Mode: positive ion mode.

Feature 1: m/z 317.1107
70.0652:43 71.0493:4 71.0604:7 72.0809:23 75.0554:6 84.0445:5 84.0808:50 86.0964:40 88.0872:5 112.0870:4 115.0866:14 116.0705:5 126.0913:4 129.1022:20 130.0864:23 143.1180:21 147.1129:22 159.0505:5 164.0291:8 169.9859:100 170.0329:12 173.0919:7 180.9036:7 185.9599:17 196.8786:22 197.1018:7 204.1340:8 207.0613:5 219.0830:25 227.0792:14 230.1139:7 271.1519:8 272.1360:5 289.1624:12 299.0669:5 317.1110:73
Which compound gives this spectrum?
Fragments with one fitting formula: 173.0919 C7H13N2O3+, 147.1129 C6H15N2O2+, 143.1180 C7H15N2O+, 130.0864 C6H12NO2+, 129.1022 C6H13N2O+, 116.0705 C5H10NO2+, 115.0866 C5H11N2O+, 88.0872 C3H10N3+, 86.0964 C5H12N+, 84.0808 C5H10N+, 84.0445 C4H6NO+, 75.0554 C2H7N2O+, 72.0809 C4H10N+, 71.0604 C3H7N2+, 70.0652 C4H8N+. Often a marker: 86.0964 (leucine or isoleucine immonium), 84.0808 (lysine or pipecolate immonium), 70.0652 (proline immonium); isomers are possible. Elutes at 0.3 min.

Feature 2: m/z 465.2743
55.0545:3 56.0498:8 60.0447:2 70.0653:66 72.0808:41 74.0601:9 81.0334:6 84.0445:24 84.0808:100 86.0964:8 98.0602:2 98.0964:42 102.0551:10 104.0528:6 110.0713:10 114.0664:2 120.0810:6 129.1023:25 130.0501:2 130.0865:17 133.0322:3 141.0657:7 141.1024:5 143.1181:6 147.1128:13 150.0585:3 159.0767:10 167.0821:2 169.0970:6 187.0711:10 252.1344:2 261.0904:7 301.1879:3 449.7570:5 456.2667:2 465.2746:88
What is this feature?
Tentative formulas, best first: C28H37N2O4+ (96% of fragment height); C20H41N4O6S+ (100% of fragment height). The first would be C28H36N2O4 as [M+H]+. If C28H37N2O4+: fragments: 261.0904 C18H13O2+, 187.0711 C7H11N2O4+, 169.0970 C8H13N2O2+, 159.0767 C6H11N2O3+, 147.1128 C6H15N2O2+, 143.1181 C7H15N2O+, 141.1024 C7H13N2O+, 141.0657 C6H9N2O2+, 130.0865 C6H12NO2+, 129.1023 C6H13N2O+, 120.0810 C8H10N+, 102.0551 C4H8NO2+, 98.0964 C6H12N+, 86.0964 C5H12N+, 84.0808 C5H10N+, 84.0445 C4H6NO+, 81.0334 C5H5O+, 74.0601 C3H8NO+, 72.0808 C4H10N+, 70.0653 C4H8N+, 56.0498 C3H6N+. Elutes at 0.9 min.

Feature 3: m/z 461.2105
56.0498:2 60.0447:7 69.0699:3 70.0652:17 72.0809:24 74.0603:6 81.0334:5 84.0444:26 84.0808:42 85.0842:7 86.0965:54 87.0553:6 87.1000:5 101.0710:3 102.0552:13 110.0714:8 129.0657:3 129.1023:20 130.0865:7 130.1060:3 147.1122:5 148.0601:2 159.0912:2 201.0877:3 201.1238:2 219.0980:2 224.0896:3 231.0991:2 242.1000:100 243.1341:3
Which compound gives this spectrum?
Fragments with one fitting formula: 130.0865 C6H12NO2+, 129.1023 C6H13N2O+, 110.0714 C5H8N3+, 102.0552 C4H8NO2+, 87.0553 C3H7N2O+, 86.0965 C5H12N+, 84.0808 C5H10N+, 84.0444 C4H6NO+, 81.0334 C5H5O+, 74.0603 C3H8NO+, 72.0809 C4H10N+, 70.0652 C4H8N+, 60.0447 C2H6NO+. Often a marker: 86.0965 (leucine or isoleucine immonium), 84.0808 (lysine or pipecolate immonium), 84.0444 (glutamate or glutamine fragment); isomers are possible. Tentative formulas, best first: C24H33N2O5S+ (86% of fragment height). Elutes at 1.0 min.

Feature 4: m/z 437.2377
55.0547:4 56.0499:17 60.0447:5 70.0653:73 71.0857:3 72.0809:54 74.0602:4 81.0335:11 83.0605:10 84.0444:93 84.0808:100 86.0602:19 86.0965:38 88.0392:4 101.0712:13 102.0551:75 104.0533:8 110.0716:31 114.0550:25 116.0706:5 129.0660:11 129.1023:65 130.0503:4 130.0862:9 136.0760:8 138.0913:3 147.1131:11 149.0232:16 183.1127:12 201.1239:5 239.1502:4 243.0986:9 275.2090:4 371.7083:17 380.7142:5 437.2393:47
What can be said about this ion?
Fragments with one fitting formula: 147.1131 C6H15N2O2+, 136.0760 C8H10NO+, 130.0862 C6H12NO2+, 129.1023 C6H13N2O+, 129.0660 C5H9N2O2+, 116.0706 C5H10NO2+, 114.0550 C5H8NO2+, 110.0716 C5H8N3+, 102.0551 C4H8NO2+, 101.0712 C4H9N2O+, 86.0965 C5H12N+, 86.0602 C4H8NO+, 84.0808 C5H10N+, 84.0444 C4H6NO+, 83.0605 C4H7N2+, 81.0335 C5H5O+, 72.0809 C4H10N+, 70.0653 C4H8N+, 60.0447 C2H6NO+, 56.0499 C3H6N+. Often a marker: 110.0716 (histidine immonium), 86.0965 (leucine or isoleucine immonium), 84.0808 (lysine or pipecolate immonium); isomers are possible. Elutes at 2.0 min.

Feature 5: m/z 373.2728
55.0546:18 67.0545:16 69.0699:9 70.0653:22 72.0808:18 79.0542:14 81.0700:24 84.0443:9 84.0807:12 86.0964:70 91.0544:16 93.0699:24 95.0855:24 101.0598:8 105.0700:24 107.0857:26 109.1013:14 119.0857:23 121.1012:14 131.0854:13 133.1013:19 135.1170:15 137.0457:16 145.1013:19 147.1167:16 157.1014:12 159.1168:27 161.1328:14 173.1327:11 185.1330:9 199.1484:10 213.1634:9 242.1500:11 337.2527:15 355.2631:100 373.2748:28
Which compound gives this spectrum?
Losses from the precursor: H2O to 355.2631, 2 H2O to 337.2527. Fragments with one fitting formula: 173.1327 C13H17+, 161.1328 C12H17+, 159.1168 C12H15+, 157.1014 C12H13+, 147.1167 C11H15+, 145.1013 C11H13+, 137.0457 C5H5N4O+, 135.1170 C10H15+, 133.1013 C10H13+, 131.0854 C10H11+, 121.1012 C9H13+, 119.0857 C9H11+, 109.1013 C8H13+, 107.0857 C8H11+, 105.0700 C8H9+, 101.0598 C5H9O2+, 95.0855 C7H11+, 93.0699 C7H9+, 91.0544 C7H7+, 86.0964 C5H12N+, 84.0807 C5H10N+, 84.0443 C4H6NO+, 81.0700 C6H9+, 79.0542 C6H7+, 72.0808 C4H10N+, 70.0653 C4H8N+, 69.0699 C5H9+, 67.0545 C5H7+, 55.0546 C4H7+. Often a marker: 91.0544 (benzyl or tropylium), 86.0964 (leucine or isoleucine immonium), 70.0653 (proline immonium); isomers are possible. Elutes at 2.5 min.

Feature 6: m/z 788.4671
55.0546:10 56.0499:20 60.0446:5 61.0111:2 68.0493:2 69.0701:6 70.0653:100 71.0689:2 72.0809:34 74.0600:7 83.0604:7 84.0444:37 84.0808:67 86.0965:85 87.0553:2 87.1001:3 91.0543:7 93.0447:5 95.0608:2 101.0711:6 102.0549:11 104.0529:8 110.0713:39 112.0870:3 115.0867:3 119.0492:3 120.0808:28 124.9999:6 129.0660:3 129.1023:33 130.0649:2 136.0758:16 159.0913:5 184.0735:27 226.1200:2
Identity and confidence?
Fragments with one fitting formula: 159.0913 C10H11N2+, 136.0758 C8H10NO+, 129.1023 C6H13N2O+, 120.0808 C8H10N+, 110.0713 C5H8N3+, 102.0549 C4H8NO2+, 101.0711 C4H9N2O+, 91.0543 C7H7+, 86.0965 C5H12N+, 84.0808 C5H10N+, 84.0444 C4H6NO+, 83.0604 C4H7N2+, 74.0600 C3H8NO+, 72.0809 C4H10N+, 70.0653 C4H8N+, 69.0701 C5H9+, 56.0499 C3H6N+, 55.0546 C4H7+. Often a marker: 136.0758 (tyrosine immonium), 120.0808 (phenylalanine immonium), 110.0713 (histidine immonium); isomers are possible. Elutes at 6.0 min.

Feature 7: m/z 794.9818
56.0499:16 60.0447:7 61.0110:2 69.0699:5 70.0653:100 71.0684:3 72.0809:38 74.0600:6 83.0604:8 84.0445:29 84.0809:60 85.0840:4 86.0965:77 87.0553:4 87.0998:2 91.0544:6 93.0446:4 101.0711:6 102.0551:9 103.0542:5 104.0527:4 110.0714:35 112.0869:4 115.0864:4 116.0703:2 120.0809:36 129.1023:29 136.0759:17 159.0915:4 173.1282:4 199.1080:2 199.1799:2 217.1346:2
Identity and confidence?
Fragments with one fitting formula: 136.0759 C8H10NO+, 129.1023 C6H13N2O+, 120.0809 C8H10N+, 110.0714 C5H8N3+, 102.0551 C4H8NO2+, 101.0711 C4H9N2O+, 91.0544 C7H7+, 86.0965 C5H12N+, 84.0809 C5H10N+, 84.0445 C4H6NO+, 83.0604 C4H7N2+, 74.0600 C3H8NO+, 72.0809 C4H10N+, 70.0653 C4H8N+, 69.0699 C5H9+, 60.0447 C2H6NO+, 56.0499 C3H6N+. Often a marker: 136.0759 (tyrosine immonium), 120.0809 (phenylalanine immonium), 110.0714 (histidine immonium); isomers are possible. Elutes at 6.0 min.

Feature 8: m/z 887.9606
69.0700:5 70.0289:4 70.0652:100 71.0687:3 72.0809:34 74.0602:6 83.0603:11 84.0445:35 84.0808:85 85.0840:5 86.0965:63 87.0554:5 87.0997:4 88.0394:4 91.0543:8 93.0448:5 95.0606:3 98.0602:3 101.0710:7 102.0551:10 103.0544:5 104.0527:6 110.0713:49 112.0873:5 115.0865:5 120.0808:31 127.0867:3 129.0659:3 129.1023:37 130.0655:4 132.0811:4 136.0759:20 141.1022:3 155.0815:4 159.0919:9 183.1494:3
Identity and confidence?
Fragments with one fitting formula: 159.0919 C10H11N2+, 136.0759 C8H10NO+, 129.1023 C6H13N2O+, 120.0808 C8H10N+, 110.0713 C5H8N3+, 102.0551 C4H8NO2+, 101.0710 C4H9N2O+, 93.0448 C5H5N2+, 91.0543 C7H7+, 87.0554 C3H7N2O+, 86.0965 C5H12N+, 84.0808 C5H10N+, 84.0445 C4H6NO+, 83.0603 C4H7N2+, 74.0602 C3H8NO+, 72.0809 C4H10N+, 70.0652 C4H8N+. Often a marker: 136.0759 (tyrosine immonium), 120.0808 (phenylalanine immonium), 110.0713 (histidine immonium); isomers are possible. Elutes at 6.1 min.

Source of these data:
Organism or sample type: Mus musculus
Instrument: Q Exactive
Sample: time: 89 days post infection; setting: jejunum; health: healthy; distance from anus: 25 cm; method: C8 reverse phase, positive mode, Q Exactive ddMS2; treatment: uninfected control; material: small intestine tissue
Title: Mice GIMap Small-Intestine Positive
